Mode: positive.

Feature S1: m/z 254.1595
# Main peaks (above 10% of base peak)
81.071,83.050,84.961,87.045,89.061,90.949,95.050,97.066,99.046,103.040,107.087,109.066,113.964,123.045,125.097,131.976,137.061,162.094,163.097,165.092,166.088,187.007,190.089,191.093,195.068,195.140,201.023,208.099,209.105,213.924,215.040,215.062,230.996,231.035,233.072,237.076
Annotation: Composition C10H24NO6+; not identified further. This scan alone may not settle the call. Much of the strong signal is not assigned to this ion. RT 40 s.

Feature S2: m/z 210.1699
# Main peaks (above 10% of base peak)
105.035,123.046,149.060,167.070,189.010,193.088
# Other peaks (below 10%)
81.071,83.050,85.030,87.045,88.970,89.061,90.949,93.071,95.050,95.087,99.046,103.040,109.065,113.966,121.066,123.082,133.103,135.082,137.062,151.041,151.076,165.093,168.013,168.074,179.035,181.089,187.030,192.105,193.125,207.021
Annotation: Unassigned. RT 41 s.

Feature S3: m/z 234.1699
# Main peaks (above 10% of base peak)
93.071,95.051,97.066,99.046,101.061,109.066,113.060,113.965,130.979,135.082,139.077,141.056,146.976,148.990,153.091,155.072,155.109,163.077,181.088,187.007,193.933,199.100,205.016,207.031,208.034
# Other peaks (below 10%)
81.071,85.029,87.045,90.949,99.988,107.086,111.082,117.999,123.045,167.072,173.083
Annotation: Likely formula C11H20O4 ([M+NH4]+, ion C11H24NO4+). Much of the strong signal is not assigned to this ion. RT 42 s.

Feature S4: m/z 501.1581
# Main peaks (above 10% of base peak)
317.084 [C11H18NaO9+],501.158 [precursor]
# Other peaks (below 10%)
79.009,120.058,134.004,137.061,185.045,206.040,206.058 [C11H10O4+•],206.774,207.065 [C11H11O4+],229.071 [C10H13O6+],318.093,369.121
Annotation: [M+Na]+ of C20H30O13; a weak lead is COc1cc(OC)c(OC2OC(COC3OCC(O)(CO)C3O)C(O)C(O)C2O)c(OC)c1 or something close to it. RT 42 s.

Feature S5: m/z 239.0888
# Main peaks (above 10% of base peak)
89.060 [C4H9O2+],103.039 [C4H7O3+],133.086 [C6H13O3+],181.048 [C7H10NaO4+],195.123,239.089 [precursor]
# Other peaks (below 10%)
81.071 [C6H9+],83.050 [C5H7O+],88.041,90.949,95.050 [C6H7O+],95.086 [C7H11+],97.066,99.046,105.035,107.072,109.067,111.082,113.965,123.082,135.082,149.098,150.057,163.077,164.109,165.078,171.011,177.079,177.094,177.114,194.946,199.030,217.019,221.082,222.116,223.099
Annotation: Ion formula probably C10H16NaO5+. Another ion of the same compound would help confirm this. RT 42 s.

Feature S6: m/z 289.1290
# Main peaks (above 10% of base peak)
123.044 [C7H7O2+],135.044 [C8H7O2+],139.039 [C7H7O3+],212.070 [C13H10NO2+],230.081 [C13H12NO3+],231.084,271.119 [C14H15N4O2+],289.129 [precursor]
# Other peaks (below 10%)
81.071,86.098,95.050,97.030,99.045,109.066,111.045,113.061,114.057,123.082,127.040,127.076,151.041,151.076,159.081,163.041,165.057,171.104,174.092,176.118 [C10H14N3+],198.089,201.046,213.076,228.117,230.060,232.089,244.112,272.127
Annotation: Likely formula C14H16N4O3 ([M+H]+, ion C14H17N4O3+). RT 42 s.

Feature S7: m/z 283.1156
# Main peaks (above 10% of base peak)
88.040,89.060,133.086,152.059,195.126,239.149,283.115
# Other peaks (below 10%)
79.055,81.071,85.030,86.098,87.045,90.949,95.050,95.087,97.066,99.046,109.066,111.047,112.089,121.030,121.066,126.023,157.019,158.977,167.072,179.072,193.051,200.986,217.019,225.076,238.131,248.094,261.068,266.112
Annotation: By mass alone: 133.086 C6H13O3+, 121.066 C8H9O+, 89.060 C4H9O2+, 88.040 C3H6NO2+. RT 43 s.

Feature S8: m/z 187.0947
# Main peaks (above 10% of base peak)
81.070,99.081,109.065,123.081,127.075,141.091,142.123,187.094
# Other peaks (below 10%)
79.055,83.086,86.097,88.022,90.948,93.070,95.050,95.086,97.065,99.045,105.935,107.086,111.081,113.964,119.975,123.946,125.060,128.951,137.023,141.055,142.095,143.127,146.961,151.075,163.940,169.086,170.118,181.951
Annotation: By mass alone: 141.091 C8H13O2+, 127.075 C7H11O2+. RT 44 s.

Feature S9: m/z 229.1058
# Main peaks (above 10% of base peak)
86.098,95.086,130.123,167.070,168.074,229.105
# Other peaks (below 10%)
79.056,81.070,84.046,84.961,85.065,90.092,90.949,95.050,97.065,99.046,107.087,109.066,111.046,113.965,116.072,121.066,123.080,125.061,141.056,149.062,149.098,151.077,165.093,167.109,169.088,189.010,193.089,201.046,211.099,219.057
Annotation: By mass alone: 97.065 C6H9O+, 95.086 C7H11+, 90.092 C4H12NO+, 85.065 C5H9O+, 81.070 C6H9+. RT 44 s.

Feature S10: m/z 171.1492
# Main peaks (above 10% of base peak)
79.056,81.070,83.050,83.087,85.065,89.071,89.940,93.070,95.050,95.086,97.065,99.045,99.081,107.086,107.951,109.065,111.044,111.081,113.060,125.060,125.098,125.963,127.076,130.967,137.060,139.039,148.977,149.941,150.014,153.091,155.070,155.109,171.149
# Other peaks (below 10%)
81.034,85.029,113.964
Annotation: Composition C9H19N2O+; not identified further. This scan alone may not settle the call. Much of the strong signal is not assigned to this ion. RT 44 s.

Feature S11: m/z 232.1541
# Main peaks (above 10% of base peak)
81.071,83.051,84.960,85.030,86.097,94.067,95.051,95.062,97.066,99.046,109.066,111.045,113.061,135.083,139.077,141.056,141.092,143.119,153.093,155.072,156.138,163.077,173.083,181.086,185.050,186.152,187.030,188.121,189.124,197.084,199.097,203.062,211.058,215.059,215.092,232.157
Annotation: Ion formula probably C11H22NO4+. Much of the strong signal is not assigned to this ion. RT 45 s.

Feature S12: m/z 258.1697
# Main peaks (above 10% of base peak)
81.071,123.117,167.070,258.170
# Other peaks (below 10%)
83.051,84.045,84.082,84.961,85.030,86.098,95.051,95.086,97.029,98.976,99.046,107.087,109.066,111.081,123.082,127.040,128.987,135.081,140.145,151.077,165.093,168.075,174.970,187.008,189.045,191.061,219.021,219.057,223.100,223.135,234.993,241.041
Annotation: Ion formula probably C13H24NO4+. RT 45 s.

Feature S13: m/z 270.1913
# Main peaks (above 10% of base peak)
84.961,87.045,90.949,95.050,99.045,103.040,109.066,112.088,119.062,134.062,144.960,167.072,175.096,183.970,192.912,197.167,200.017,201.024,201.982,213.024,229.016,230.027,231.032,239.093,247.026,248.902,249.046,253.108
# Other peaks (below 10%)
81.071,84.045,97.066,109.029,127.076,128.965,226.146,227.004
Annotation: Ion formula probably C11H28NO6+. This scan alone may not settle the call. Much of the strong signal is not assigned to this ion. RT 46 s.

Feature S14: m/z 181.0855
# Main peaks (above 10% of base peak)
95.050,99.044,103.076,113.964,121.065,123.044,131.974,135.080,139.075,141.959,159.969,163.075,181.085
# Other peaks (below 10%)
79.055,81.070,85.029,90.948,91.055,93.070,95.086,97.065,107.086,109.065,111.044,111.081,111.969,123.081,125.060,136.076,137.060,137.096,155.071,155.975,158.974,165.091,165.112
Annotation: Ion formula probably C10H13O3+. Much of the strong signal is not assigned to this ion. RT 48 s.

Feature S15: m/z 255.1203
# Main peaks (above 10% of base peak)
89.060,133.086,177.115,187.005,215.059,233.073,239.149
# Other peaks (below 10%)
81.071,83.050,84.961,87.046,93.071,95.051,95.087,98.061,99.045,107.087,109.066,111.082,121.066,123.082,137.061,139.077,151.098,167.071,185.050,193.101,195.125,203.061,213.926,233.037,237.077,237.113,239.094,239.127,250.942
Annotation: By mass alone: 133.086 C6H13O3+, 89.060 C4H9O2+. RT 48 s.

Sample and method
Source given for the study: environmental samples
Acquired on: Q Exactive
Study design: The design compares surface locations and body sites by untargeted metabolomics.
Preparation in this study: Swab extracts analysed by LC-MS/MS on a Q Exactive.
Area: passenger
Material: car surface swab
Study: MS Human habitat Group 3
